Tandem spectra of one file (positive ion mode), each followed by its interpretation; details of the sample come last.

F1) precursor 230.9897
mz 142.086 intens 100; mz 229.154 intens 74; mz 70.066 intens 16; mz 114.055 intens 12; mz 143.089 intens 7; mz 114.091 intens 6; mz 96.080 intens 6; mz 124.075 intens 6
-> No annotation. Retention time: 0.3 min.

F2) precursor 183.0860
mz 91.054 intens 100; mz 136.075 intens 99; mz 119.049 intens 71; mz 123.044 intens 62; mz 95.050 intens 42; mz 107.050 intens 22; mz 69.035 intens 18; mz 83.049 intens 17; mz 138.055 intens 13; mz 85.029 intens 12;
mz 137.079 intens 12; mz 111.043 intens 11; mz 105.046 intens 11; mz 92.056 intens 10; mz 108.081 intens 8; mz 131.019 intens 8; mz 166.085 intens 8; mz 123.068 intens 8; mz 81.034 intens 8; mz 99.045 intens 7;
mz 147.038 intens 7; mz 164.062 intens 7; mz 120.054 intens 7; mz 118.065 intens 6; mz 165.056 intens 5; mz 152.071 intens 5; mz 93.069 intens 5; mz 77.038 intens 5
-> Ion formula C6H15O6+; adduct and structure open. Some main peaks are unassigned, so the spectrum may be mixed. Retention time: 0.3 min.

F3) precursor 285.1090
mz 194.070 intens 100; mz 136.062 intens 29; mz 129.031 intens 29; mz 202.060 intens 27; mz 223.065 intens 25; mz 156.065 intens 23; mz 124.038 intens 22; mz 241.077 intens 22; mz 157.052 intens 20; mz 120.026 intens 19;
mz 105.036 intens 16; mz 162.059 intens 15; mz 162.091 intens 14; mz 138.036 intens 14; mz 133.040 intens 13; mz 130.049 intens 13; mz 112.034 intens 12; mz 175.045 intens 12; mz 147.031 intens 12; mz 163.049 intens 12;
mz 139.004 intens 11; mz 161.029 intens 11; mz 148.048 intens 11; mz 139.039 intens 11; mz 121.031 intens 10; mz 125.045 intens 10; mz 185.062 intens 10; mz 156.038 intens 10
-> Mass differences fit C5H7NO3 to 156.065. Fragments with one fitting formula: 130.049 C5H8NO3+. Retention time: 0.3 min.

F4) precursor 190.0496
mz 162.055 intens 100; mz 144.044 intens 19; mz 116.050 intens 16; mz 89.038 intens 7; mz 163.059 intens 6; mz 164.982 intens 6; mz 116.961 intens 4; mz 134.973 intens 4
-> Likely Kynurenic acid, O=C(O)c1cc(=O)c2ccccc2[nH]1 (C10H7NO3, [M+H]+). Retention time: 1.4 min.
Structure candidates for C10H7NO3 [M+H]+, most likely first: Kynurenic acid, O=C(O)c1cc(=O)c2ccccc2[nH]1, p=0.78; 8-hydroxy-2-quinolinecarboxylic acid, O=C(O)c1ccc2cccc(O)c2n1, p=0.05; not listed, p=0.17
Fragment ions: 89.038 = C7H5+ loss of C3H3NO3; 116.050 = C8H6N+ loss of C2H2O3; 144.044 = C9H6NO+ loss of CH2O2; 162.055 = C9H8NO2+ loss of CO

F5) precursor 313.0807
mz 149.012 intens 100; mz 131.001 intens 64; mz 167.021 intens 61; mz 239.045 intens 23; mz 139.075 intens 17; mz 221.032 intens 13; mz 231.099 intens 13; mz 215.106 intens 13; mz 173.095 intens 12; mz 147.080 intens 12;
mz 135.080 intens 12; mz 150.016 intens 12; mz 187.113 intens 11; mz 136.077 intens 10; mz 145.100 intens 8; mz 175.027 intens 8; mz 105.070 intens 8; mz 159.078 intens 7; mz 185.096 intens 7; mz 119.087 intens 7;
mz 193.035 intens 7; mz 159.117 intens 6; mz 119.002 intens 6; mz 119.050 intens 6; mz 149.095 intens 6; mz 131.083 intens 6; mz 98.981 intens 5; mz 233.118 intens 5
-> Reads as metal adduct ion. This scan alone may not settle the call. Retention time: 1.7 min.

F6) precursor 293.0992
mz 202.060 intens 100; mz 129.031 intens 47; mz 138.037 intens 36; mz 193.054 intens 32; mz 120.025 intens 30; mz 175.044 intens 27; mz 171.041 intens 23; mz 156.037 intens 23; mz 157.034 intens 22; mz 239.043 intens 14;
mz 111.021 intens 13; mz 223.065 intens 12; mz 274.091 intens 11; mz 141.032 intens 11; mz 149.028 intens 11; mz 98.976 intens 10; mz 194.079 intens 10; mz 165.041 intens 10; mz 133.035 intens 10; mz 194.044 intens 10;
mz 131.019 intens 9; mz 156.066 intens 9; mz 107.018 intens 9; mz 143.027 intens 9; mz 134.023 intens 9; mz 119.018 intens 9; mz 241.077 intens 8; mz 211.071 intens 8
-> Unknown. Retention time: 0.3 min.

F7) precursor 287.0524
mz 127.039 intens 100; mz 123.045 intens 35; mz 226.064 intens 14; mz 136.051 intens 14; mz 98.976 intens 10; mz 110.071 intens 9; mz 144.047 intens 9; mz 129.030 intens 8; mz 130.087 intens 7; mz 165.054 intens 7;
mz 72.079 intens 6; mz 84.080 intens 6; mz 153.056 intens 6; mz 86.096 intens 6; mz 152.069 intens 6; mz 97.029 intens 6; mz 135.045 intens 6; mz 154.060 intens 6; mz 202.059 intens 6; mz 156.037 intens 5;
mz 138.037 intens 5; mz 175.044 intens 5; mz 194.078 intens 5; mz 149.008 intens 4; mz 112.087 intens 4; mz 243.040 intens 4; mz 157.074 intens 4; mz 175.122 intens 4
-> Fragments with one fitting formula: 127.039 C6H7O3+, 110.071 C5H8N3+, 86.096 C5H12N+, 84.080 C5H10N+. Retention time: 0.5 min.

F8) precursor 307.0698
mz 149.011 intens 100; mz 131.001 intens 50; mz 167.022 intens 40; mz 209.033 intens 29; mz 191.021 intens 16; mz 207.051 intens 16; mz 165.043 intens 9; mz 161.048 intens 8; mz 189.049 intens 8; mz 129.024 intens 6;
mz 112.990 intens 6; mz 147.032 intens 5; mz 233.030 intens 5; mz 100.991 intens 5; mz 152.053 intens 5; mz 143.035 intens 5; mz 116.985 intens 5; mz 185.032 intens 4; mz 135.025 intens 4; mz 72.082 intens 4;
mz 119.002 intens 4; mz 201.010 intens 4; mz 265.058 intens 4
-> Likely calcium adduct ion: CaC10H19O8+. Retention time: 1.2 min.

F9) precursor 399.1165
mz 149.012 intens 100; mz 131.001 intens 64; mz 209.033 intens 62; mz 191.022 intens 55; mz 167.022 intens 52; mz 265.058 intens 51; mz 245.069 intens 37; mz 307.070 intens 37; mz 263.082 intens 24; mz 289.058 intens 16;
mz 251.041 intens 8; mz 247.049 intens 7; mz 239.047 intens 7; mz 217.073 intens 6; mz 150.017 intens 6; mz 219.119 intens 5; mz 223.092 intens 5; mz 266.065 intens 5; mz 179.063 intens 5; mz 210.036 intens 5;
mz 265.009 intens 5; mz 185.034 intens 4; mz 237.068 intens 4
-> Reads as metal adduct ion. Retention time: 1.3 min.

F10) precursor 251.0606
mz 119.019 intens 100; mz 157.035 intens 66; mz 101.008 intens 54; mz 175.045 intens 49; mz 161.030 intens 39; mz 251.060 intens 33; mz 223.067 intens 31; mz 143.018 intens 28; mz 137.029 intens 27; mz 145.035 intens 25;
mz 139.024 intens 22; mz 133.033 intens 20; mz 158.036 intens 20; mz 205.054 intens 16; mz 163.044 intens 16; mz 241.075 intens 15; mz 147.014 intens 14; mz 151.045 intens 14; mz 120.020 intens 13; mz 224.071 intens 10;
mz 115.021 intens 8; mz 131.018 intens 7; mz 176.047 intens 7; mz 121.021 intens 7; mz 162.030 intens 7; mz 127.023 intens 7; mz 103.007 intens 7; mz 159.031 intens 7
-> Mass differences fit CH2O2 to 205.054, C5H8O4 to 119.019. Retention time: 0.2 min.

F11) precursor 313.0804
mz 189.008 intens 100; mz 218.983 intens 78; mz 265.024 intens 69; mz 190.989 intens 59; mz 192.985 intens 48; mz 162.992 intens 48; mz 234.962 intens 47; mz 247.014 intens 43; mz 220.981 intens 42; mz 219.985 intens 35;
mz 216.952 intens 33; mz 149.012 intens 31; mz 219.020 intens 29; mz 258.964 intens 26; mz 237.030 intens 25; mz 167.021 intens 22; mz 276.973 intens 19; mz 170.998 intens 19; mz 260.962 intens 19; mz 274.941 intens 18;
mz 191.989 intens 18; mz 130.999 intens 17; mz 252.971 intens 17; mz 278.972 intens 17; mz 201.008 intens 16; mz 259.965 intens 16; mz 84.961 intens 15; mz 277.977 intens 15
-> Reads as metal adduct ion. This scan alone may not settle the call. Retention time: 0.2 min.

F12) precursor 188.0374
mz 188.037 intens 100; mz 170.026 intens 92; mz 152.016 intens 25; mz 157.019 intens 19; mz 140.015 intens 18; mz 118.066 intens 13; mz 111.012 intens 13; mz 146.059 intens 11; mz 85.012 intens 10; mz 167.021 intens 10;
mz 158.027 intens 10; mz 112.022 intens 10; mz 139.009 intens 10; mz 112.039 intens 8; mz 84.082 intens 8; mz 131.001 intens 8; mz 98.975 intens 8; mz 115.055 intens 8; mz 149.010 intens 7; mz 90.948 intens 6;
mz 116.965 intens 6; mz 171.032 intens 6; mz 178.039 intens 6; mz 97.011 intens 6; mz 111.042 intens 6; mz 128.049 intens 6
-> Best ion formula, uncertain: C7H10NO3S+. The call may need more than this one scan. Retention time: 0.5 min.
Structure candidates for C7H9NO3S [M+H]+, most likely first: 5-(2-hydroxyethyl)-4-methyl-1,3-thiazole-2-carboxylic acid, Cc1nc(C(=O)O)sc1CCO, p=0.13; not listed, p=0.87
Fragment ions: 97.011 = C5H5S+ loss of C2H5NO3; 112.022 = C5H6NS+ loss of C2H4O3; 112.039 = C5H6NO2+ loss of C2H4OS; 139.009 = C6H5NOS+•; 152.016 = C7H6NOS+ loss of 2 H2O; 157.019 = C6H7NO2S+•; 158.027 = C6H8NO2S+ loss of CH2O; 170.026 = C7H8NO2S+ loss of H2O; 188.037 = precursor

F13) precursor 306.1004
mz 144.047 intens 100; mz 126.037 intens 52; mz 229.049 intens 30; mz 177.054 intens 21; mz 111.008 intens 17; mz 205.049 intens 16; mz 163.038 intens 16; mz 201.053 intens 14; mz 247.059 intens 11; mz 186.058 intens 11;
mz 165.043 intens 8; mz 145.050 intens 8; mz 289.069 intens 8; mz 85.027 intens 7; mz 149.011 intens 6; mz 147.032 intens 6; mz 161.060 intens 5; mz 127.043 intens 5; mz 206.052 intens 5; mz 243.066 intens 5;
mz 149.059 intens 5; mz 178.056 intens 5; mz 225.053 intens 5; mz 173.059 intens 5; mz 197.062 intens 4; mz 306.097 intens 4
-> Ion C12H20NO6S+, likely [M+H]+ of C12H19NO6S; structure open. This scan alone may not settle the call. Retention time: 0.4 min.
Structure candidates for C12H19NO6S [M+H]+, most likely first: Cc1ncsc1CCOC1OC(CO)C(O)C(O)C1O (in silico), p=0.16; not listed, p=0.84
Fragment ions: 85.027 = C4H5O2+; 111.008 = C5H3O3+ loss of C7H17NO3S; 126.037 = C6H8NS+ loss of C6H12O6; 144.047 = C6H10NOS+ loss of C6H10O5; 149.059 = C9H9O2+ loss of C3H11NO4S; 161.060 = C10H9O2+ loss of C2H11NO4S; 163.038 = C9H7O3+ loss of C3H13NO3S; 173.059 = C11H9O2+ loss of CH11NO4S; 177.054 = C10H9O3+ loss of C2H11NO3S; 186.058 = C8H12NO2S+ loss of C4H8O4; 197.062 = C10H13O2S+ loss of C2H7NO4; 201.053 = C12H9O3+ loss of H11NO3S; 205.049 = C11H9O4+ loss of CH11NO2S; 306.097 = precursor

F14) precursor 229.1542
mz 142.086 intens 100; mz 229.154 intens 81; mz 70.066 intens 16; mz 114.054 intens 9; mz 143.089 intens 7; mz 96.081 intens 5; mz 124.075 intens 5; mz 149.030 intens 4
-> [M]+ of C11H21N2O3; best candidate, uncertain: Tmap, CC(C(=O)N1CCCC1C(=O)[O-])[N+](C)(C)C. This scan alone may not settle the call. Retention time: 0.4 min.
Structure candidates for C11H20N2O3 [M]+, most likely first: Tmap, CC(C(=O)N1CCCC1C(=O)[O-])[N+](C)(C)C, p=0.60; not listed, p=0.40
Fragment ions: 96.081 = C6H10N+ loss of C5H11NO3; 114.054 = C5H8NO2+ loss of C6H13NO; 124.075 = C7H10NO+ loss of C4H11NO2; 142.086 = C7H12NO2+ loss of C4H9NO; 229.154 = precursor

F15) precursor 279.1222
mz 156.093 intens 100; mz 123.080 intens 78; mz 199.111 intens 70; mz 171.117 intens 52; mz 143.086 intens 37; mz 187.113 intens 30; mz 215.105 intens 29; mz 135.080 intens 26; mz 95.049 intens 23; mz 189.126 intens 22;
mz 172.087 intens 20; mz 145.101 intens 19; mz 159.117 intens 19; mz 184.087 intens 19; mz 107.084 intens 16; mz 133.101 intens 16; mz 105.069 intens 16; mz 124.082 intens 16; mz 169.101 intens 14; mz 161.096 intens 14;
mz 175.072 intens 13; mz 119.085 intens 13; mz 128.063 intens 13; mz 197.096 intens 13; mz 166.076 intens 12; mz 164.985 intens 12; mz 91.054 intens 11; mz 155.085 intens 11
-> Ion C15H19O5+, likely [M+H]+ of C15H18O5; structure open. Retention time: 1.8 min.
Fragment ions: 91.054 = C7H7+ loss of C8H12O5; 95.049 = C6H7O+ loss of C9H12O4; 105.069 = C8H9+ loss of C7H10O5; 107.084 = C8H11+ loss of C7H8O5; 119.085 = C9H11+ loss of C6H8O5; 123.080 = C8H11O+ loss of C7H8O4; 133.101 = C10H13+ loss of C5H6O5; 135.080 = C9H11O+ loss of C6H8O4; 143.086 = C11H11+ loss of C4H8O5; 145.101 = C11H13+ loss of C4H6O5; 155.085 = C12H11+ loss of C3H8O5; 156.093 = C12H12+•; 159.117 = C12H15+ loss of C3H4O5; 161.096 = C11H13O+ loss of C4H6O4; 169.101 = C13H13+ loss of C2H6O5; 171.117 = C13H15+ loss of C2H4O5; 172.087 = C12H12O+•; 184.087 = C13H12O+•; 189.126 = C13H17O+ loss of C2H2O4; 197.096 = C14H13O+ loss of CH6O4; 199.111 = C14H15O+ loss of CH4O4; 215.105 = C14H15O2+ loss of CH2O2 + H2O

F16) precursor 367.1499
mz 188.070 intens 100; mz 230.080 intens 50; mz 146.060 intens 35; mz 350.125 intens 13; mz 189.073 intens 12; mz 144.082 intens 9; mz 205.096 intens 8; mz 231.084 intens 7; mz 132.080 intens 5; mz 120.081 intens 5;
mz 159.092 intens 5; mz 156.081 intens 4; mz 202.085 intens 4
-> [M+H]+ of C17H22N2O7; a weak lead is 1-beta-D-Glucopyranosyl-L-tryptophan, NC(Cc1cn(C2OC(CO)C(O)C(O)C2O)c2ccccc12)C(=O)O or something close to it. Retention time: 0.5 min.
Structure candidates for C17H22N2O7 [M+H]+, most likely first: Tryptophan 2-C-mannoside, NC(Cc1c(C2OC(CO)C(O)C(O)C2O)[nH]c2ccccc12)C(=O)O, p=0.29; 1-beta-D-Glucopyranosyl-L-tryptophan, NC(Cc1cn(C2OC(CO)C(O)C(O)C2O)c2ccccc12)C(=O)O, p=0.09; NC(Cc1c[nH]c2ccccc12)C(=O)OC1C(O)OC(CO)C(O)C1O, p=0.04; not listed, p=0.58
Fragment ions: 120.081 = C8H10N+; 132.080 = C9H10N+; 146.060 = C9H8NO+; 156.081 = C11H10N+; 188.070 = C11H10NO2+ loss of C6H13NO5; 202.085 = C12H12NO2+ loss of C5H11NO5; 205.096 = C11H13N2O2+ loss of C6H10O5; 230.080 = C13H12NO3+ loss of C4H11NO4

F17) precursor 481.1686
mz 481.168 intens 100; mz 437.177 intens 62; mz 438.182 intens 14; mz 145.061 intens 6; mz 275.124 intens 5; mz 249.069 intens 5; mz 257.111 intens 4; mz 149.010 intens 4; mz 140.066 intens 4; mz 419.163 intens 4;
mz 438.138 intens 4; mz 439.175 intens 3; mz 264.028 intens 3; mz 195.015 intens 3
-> Best ion formula, uncertain: C21H30NaO11+. This scan alone may not settle the call. Retention time: 1.8 min.
Fragment ions: 275.124 = C14H20NaO4+; 437.177 = C20H30NaO9+ loss of CO2; 481.168 = precursor

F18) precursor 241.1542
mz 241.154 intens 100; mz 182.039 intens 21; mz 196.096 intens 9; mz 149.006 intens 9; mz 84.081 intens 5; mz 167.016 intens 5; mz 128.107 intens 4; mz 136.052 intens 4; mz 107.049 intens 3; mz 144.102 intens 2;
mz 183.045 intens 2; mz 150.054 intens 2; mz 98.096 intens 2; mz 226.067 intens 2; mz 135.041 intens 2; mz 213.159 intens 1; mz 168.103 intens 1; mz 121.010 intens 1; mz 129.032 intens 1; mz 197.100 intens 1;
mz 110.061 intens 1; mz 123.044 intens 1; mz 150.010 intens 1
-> Ion formula C12H21N2O3+; adduct and structure open. This scan alone may not settle the call. Retention time: 0.4 min.

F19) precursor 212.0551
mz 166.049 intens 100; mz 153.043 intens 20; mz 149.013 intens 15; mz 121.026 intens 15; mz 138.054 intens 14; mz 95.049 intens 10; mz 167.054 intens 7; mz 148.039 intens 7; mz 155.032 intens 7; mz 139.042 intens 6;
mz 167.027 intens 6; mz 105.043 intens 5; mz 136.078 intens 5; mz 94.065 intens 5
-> Best ion formula, uncertain: C9H10NO5+. The call may need more than this one scan. Retention time: 0.9 min.
Structure candidates, most likely first: Betalamic acid, O=CC=C1C=C(C(=O)O)NC(C(=O)O)C1 as [M+H]+, p=0.29; O=C(O)C(=O)C=CC1=CNC(C(=O)O)C1 as [M+H]+, p=0.15; 5-(L-alanin-3-yl)-2-hydroxy-cis,cis-muconate 6-semialdehyde, NC(CC(C=O)=CC=C(O)C(=O)O)C(=O)O as [M+H-H2O]+, p=0.05; not listed, p=0.51
Fragment ions: 94.065 = C6H8N+ loss of C3H2O5; 95.049 = C6H7O+ loss of C3H3NO4; 138.054 = C7H8NO2+ loss of C2H2O3; 148.039 = C8H6NO2+ loss of CH2O2 + H2O; 166.049 = C8H8NO3+ loss of CH2O2

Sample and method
Organism or sample type: Malus domestica
Instrument: maXis
Study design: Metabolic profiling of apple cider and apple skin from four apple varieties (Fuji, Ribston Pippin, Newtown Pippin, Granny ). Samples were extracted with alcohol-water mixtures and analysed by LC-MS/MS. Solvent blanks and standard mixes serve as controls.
Material: apple cider
Method: maXis Impact, C18, positive
Strain: Ribston Pippin
Extract: methanol-water (4:1)
Tags: apple cider
